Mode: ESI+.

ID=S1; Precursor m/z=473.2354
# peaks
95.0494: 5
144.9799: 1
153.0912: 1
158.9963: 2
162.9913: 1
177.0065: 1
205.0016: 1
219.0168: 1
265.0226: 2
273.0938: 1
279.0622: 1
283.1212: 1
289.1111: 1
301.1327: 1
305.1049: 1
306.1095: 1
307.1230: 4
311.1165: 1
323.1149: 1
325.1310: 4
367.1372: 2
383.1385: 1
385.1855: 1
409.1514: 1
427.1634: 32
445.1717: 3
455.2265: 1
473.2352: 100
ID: Ion formula C21H38NaO10+; adduct and structure open. This scan alone may not settle the call. Observed at 3.9 min.

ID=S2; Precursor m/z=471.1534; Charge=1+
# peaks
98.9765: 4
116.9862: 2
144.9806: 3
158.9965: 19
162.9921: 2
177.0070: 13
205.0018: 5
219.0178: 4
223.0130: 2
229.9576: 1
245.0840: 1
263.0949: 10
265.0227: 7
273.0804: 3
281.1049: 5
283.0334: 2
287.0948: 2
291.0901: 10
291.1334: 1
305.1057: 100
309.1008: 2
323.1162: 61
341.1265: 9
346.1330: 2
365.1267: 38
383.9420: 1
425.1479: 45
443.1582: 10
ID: Reads as iron adduct ion (FeC18H31N4O7+). Observed at 3.9 min.

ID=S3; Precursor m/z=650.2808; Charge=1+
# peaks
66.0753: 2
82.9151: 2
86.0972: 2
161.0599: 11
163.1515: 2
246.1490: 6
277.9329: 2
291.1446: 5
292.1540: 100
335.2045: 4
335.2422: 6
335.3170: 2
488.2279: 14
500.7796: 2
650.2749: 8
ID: Tentative composition C32H44NO13+. Another ion of the same compound would help confirm this. Observed at 4.0 min.
Assigned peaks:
- 650.2749 C32H44NO13+ precursor
- 488.2279 C26H34NO8+ loss of C6H10O5
- 335.2422 C17H35O6+
- 292.1540 C16H22NO4+
- 291.1446 C13H23O7+
- 246.1490 C15H20NO2+
- 161.0599 C10H9O2+

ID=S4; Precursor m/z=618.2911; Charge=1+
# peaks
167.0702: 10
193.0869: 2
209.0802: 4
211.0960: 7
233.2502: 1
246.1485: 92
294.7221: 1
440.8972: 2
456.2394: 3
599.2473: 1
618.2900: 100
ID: Ranked ion formulas (unconfirmed): C32H44NO11+ 0.54. If C32H44NO11+: main product ions: 246.1485 C15H20NO2+, 211.0960 C11H15O4+, 209.0802 C11H13O4+, 167.0702 C9H11O3+. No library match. Observed at 4.0 min.

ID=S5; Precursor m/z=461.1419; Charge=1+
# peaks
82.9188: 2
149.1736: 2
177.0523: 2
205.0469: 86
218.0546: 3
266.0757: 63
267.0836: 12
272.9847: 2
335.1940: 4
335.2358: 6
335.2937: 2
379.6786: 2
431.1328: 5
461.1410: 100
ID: Likely formula C21H26O10 ([M+Na]+, ion C21H26NaO10+). Observed at 4.1 min.
Chance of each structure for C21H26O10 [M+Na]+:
- COc1cc(C(=O)C(CO)Oc2c(OC)cc(C(O)C(O)CO)cc2OC)ccc1O (in silico) (0.23)
- not listed (0.77)
Assigned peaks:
- 461.1410 C21H26NaO10+ precursor
- 431.1328 C20H24NaO9+ loss of CH2O
- 267.0836 C11H16NaO6+ loss of C10H10O4
- 266.0757 C11H15NaO6+•
- 205.0469 C9H10NaO4+

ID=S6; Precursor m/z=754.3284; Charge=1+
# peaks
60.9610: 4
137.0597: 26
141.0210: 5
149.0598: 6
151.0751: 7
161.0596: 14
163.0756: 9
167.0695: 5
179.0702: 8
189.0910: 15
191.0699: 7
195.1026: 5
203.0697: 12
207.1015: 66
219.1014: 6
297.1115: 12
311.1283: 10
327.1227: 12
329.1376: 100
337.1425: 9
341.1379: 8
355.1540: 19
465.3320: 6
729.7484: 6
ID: Tentative composition C36H52NO16+. Observed at 4.1 min.
Assigned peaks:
- 355.1540 C21H23O5+
- 341.1379 C20H21O5+
- 337.1425 C21H21O4+
- 329.1376 C19H21O5+
- 327.1227 C19H19O5+
- 311.1283 C19H19O4+
- 297.1115 C18H17O4+
- 219.1014 C13H15O3+
- 207.1015 C12H15O3+
- 203.0697 C12H11O3+
- 195.1026 C11H15O3+
- 191.0699 C11H11O3+
- 189.0910 C12H13O2+
- 179.0702 C10H11O3+
- 167.0695 C9H11O3+
- 163.0756 C10H11O2+
- 161.0596 C10H9O2+
- 151.0751 C9H11O2+
- 149.0598 C9H9O2+
- 137.0597 C8H9O2+

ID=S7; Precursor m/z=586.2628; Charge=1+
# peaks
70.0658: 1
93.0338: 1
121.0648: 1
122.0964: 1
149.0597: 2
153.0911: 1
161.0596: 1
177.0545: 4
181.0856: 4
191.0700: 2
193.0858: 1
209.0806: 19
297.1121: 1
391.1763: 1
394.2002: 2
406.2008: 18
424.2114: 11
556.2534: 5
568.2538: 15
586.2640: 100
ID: Mass differences fit H2O to 568.2538, CH2O to 556.2534, C6H10O5 to 424.2114, C6H12O6 to 406.2008. Small ions: 122.0964 C8H12N+, 70.0658 C4H8N+. Ranked ion formulas (unconfirmed): C31H40NO10+ 0.39; C29H41NNaO10+ 0.19. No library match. Observed at 4.1 min.

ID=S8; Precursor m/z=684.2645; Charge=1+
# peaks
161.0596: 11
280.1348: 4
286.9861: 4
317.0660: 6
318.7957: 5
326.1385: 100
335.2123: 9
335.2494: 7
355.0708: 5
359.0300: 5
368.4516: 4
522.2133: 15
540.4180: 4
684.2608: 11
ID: Tentative composition C33H43NNaO13+. Another ion of the same compound would help confirm this. Observed at 4.1 min.
Assigned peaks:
- 684.2608 C33H43NNaO13+ precursor
- 522.2133 C29H32NO8+ loss of C4H11NaO5
- 326.1385 C19H20NO4+
- 317.0660 C16H13O7+
- 286.9861 C4H8NaO13+
- 280.1348 C18H18NO2+
- 161.0596 C10H9O2+

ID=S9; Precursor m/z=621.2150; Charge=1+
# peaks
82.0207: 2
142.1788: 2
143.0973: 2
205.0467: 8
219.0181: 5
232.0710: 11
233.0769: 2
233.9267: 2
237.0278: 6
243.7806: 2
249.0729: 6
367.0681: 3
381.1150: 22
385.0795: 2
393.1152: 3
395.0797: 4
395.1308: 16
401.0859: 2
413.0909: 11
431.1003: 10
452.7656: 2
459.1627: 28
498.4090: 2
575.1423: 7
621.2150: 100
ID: Tentatively COc1cc(C=CCO)cc(OC)c1OC(CO)C(O)c1cc(OC)c(OC2OC(CO)C(O)C(O)C2O)c(OC)c1 or a related isomer (C28H38O14, [M+Na]+). Observed at 4.1 min.
Chance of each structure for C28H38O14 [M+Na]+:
- COc1cc(C=CCO)cc(OC)c1OC(CO)C(O)c1cc(OC)c(OC2OC(CO)C(O)C(O)C2O)c(OC)c1 (0.16)
- COc1cc(C(O)C(COC2OC(CO)C(O)C(O)C2O)Oc2c(OC)cc(C=CCO)cc2OC)cc(OC)c1O (0.07)
- COc1cc(OC(CO)C(O)c2cc(OC)c(OC3OC(CO)C(O)C(O)C3O)c(OC)c2)c(OC)cc1C=CCO (0.04)
- not listed (0.73)
Assigned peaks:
- 621.2150 C28H38NaO14+ precursor
- 459.1627 C22H28NaO9+ loss of C6H10O5
- 401.0859 C18H18NaO9+
- 395.1308 C17H24NaO9+
- 395.0797 C12H20NaO13+
- 393.1152 C17H22NaO9+
- 381.1150 C16H22NaO9+
- 367.0681 C16H15O10+
- 249.0729 C11H14NaO5+
- 232.0710 C11H13NaO4+•
- 205.0467 C9H10NaO4+

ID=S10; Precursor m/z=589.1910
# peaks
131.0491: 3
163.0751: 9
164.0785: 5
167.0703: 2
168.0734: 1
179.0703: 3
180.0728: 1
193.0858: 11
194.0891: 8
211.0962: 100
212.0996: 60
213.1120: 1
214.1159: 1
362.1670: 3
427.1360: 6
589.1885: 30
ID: Likely formula C27H34O13 ([M+Na]+, ion C27H34NaO13+). Observed at 4.2 min.
Assigned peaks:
- 589.1885 C27H34NaO13+ precursor
- 427.1360 C21H24NaO8+ loss of C6H10O5
- 211.0962 C11H15O4+
- 193.0858 C11H13O3+
- 163.0751 C10H11O2+

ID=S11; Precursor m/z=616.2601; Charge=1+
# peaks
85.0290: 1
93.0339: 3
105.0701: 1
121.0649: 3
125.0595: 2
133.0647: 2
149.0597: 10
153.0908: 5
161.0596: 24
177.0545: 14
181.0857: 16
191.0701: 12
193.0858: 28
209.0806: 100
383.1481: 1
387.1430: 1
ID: Tentatively COc1cc(C=CCO)cc(OC)c1OC(CO)C(O)c1cc(OC)c(OC2OC(CO)C(O)C(O)C2O)c(OC)c1 or a related isomer (C28H38O14, [M+NH4]+). Observed at 4.3 min.
Chance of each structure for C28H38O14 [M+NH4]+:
- COc1cc(C=CCO)cc(OC)c1OC(CO)C(O)c1cc(OC)c(OC2OC(CO)C(O)C(O)C2O)c(OC)c1 (0.11)
- COc1cc(C(O)C(COC2OC(CO)C(O)C(O)C2O)Oc2c(OC)cc(C=CCO)cc2OC)cc(OC)c1O (0.09)
- COc1cc(C(O)C(CO)Oc2c(OC)cc(C=CCOC3OC(CO)C(O)C(O)C3O)cc2OC)cc(OC)c1O (0.04)
- COc1cc(C(O)C(COC2C(O)OC(CO)C(O)C2O)Oc2c(OC)cc(C=CCO)cc2OC)cc(OC)c1O (0.03)
- not listed (0.73)
Assigned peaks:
- 209.0806 C11H13O4+
- 193.0858 C11H13O3+
- 191.0701 C11H11O3+
- 181.0857 C10H13O3+
- 177.0545 C10H9O3+
- 161.0596 C10H9O2+
- 153.0908 C9H13O2+
- 149.0597 C9H9O2+

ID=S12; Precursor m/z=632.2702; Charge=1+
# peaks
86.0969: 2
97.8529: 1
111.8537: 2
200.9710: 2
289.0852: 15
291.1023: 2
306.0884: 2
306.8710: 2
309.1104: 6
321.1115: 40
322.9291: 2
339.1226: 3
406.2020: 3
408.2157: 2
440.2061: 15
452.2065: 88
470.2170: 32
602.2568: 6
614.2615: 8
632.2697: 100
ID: Likely formula C32H41NO12 ([M+H]+, ion C32H42NO12+). Observed at 4.3 min.
Assigned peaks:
- 632.2697 C32H42NO12+ precursor
- 614.2615 C32H40NO11+ loss of H2O
- 470.2170 C26H32NO7+ loss of C6H10O5
- 452.2065 C26H30NO6+ loss of C6H12O6
- 440.2061 C25H30NO6+ loss of C7H12O6
- 321.1115 C20H17O4+
- 289.0852 C19H13O3+

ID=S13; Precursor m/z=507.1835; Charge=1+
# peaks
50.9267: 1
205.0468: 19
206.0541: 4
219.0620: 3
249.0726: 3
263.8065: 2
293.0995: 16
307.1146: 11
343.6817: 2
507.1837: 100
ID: Likely formula C23H32O11 ([M+Na]+, ion C23H32NaO11+). This scan alone may not settle the call. Observed at 4.4 min.
Assigned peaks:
- 507.1837 C23H32NaO11+ precursor
- 307.1146 C14H20NaO6+
- 293.0995 C13H18NaO6+
- 249.0726 C11H14NaO5+
- 219.0620 C10H12NaO4+
- 206.0541 C9H11NaO4+•
- 205.0468 C9H10NaO4+

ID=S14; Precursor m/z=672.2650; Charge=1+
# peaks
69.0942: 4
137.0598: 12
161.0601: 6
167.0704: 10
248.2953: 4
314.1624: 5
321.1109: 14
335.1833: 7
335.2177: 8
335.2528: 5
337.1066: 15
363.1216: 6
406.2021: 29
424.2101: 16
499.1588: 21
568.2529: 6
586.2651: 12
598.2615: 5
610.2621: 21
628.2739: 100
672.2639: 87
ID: Likely formula C34H41NO13 ([M+H]+, ion C34H42NO13+). This scan alone may not settle the call. Observed at 4.4 min.
Assigned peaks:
- 672.2639 C34H42NO13+ precursor
- 628.2739 C33H42NO11+ loss of CO2
- 586.2651 C31H40NO10+ loss of C3H2O3
- 568.2529 C31H38NO9+ loss of C3H4O4
- 499.1588 C26H27O10+ loss of C8H15NO3
- 406.2021 C25H28NO4+
- 363.1216 C22H19O5+
- 337.1066 C20H17O5+
- 321.1109 C20H17O4+
- 167.0704 C9H11O3+
- 161.0601 C10H9O2+
- 137.0598 C8H9O2+

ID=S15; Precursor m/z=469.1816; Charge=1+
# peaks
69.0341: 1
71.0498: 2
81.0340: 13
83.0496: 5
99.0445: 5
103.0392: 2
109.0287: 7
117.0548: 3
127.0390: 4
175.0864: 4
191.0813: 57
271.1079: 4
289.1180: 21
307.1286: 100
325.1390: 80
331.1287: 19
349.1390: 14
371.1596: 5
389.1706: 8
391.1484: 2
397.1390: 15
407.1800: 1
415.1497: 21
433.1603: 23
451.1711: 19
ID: Tentative composition C21H29N2O10+. Observed at 4.4 min.
Assigned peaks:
- 451.1711 C21H27N2O9+ loss of H2O
- 433.1603 C21H25N2O8+ loss of 2 H2O
- 415.1497 C21H23N2O7+ loss of 3 H2O
- 397.1390 C21H21N2O6+ loss of H8O4
- 389.1706 C20H25N2O6+ loss of CH4O4
- 371.1596 C20H23N2O5+ loss of CH6O5
- 349.1390 C17H21N2O6+ loss of C4H8O4
- 331.1287 C17H19N2O5+ loss of C4H10O5
- 325.1390 C15H21N2O6+ loss of C6H8O4
- 307.1286 C15H19N2O5+ loss of C6H10O5
- 289.1180 C15H17N2O4+ loss of C6H12O6
- 191.0813 C10H11N2O2+
- 127.0390 C6H7O3+
- 109.0287 C6H5O2+
- 99.0445 C5H7O2+
- 83.0496 C5H7O+
- 81.0340 C5H5O+

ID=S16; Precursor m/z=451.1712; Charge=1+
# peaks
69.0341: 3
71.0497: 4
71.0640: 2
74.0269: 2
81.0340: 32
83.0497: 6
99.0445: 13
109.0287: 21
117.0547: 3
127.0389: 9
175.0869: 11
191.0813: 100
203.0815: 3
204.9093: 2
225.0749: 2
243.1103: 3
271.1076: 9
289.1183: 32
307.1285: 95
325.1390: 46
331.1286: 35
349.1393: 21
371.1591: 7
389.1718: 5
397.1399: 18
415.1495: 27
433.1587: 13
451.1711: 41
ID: Mass differences fit 2 H2O to 415.1495, 3 H2O to 397.1399, C6H10O5 to 289.1183. Ranked ion formulas (unconfirmed): C21H27N2O9+ 0.71. The first would be C21H26N2O9 as [M+H]+. If C21H27N2O9+: fragments: 415.1495 C21H23N2O7+, 397.1399 C21H21N2O6+, 389.1718 C20H25N2O6+, 371.1591 C20H23N2O5+, 349.1393 C17H21N2O6+, 331.1286 C17H19N2O5+, 325.1390 C15H21N2O6+, 307.1285 C15H19N2O5+, 289.1183 C15H17N2O4+, 271.1076 C15H15N2O3+, 191.0813 C10H11N2O2+, 175.0869 C10H11N2O+, 127.0389 C6H7O3+, 109.0287 C6H5O2+, 99.0445 C5H7O2+, 83.0497 C5H7O+, 81.0340 C5H5O+. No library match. Observed at 4.4 min.

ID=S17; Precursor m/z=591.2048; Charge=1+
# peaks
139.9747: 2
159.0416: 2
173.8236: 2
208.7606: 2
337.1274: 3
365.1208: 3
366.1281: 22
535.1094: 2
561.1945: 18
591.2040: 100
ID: Likely formula C27H36O13 ([M+Na]+, ion C27H36NaO13+). Observed at 4.5 min.
Assigned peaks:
- 591.2040 C27H36NaO13+ precursor
- 561.1945 C26H34NaO12+ loss of CH2O
- 366.1281 C16H23NaO8+•
- 365.1208 C16H22NaO8+
- 159.0416 C8H8NaO2+

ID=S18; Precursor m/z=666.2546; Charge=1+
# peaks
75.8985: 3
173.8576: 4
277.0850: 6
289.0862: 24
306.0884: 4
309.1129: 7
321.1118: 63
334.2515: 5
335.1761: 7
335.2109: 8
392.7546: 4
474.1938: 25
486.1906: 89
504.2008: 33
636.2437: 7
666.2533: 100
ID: Tentative composition C35H40NO12+. Observed at 4.5 min.
Assigned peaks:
- 666.2533 C35H40NO12+ precursor
- 636.2437 C34H38NO11+ loss of CH2O
- 504.2008 C29H30NO7+ loss of C6H10O5
- 486.1906 C29H28NO6+ loss of C6H12O6
- 474.1938 C28H28NO6+ loss of C7H12O6
- 334.2515 C24H32N+
- 321.1118 C20H17O4+
- 309.1129 C19H17O4+
- 289.0862 C19H13O3+
- 277.0850 C18H13O3+

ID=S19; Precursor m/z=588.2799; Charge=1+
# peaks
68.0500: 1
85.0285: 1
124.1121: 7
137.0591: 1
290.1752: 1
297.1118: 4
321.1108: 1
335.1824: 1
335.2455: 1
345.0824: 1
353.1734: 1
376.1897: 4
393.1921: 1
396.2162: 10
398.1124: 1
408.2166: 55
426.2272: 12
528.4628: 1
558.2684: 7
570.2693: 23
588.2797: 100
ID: Likely formula C31H41NO10 ([M+H]+, ion C31H42NO10+). Observed at 4.6 min.
Assigned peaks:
- 588.2797 C31H42NO10+ precursor
- 570.2693 C31H40NO9+ loss of H2O
- 558.2684 C30H40NO9+ loss of CH2O
- 426.2272 C25H32NO5+ loss of C6H10O5
- 408.2166 C25H30NO4+ loss of C6H12O6
- 396.2162 C24H30NO4+ loss of C7H12O6
- 376.1897 C24H26NO3+
- 297.1118 C18H17O4+
- 124.1121 C8H14N+

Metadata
Species: Matricaria chamomilla var. recutita
Mass spectrometer: Orbitrap Fusion
Setting: botanical garden, adult live plants
Material: leaf
Dataset: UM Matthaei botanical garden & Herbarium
Tags: Plant peptides
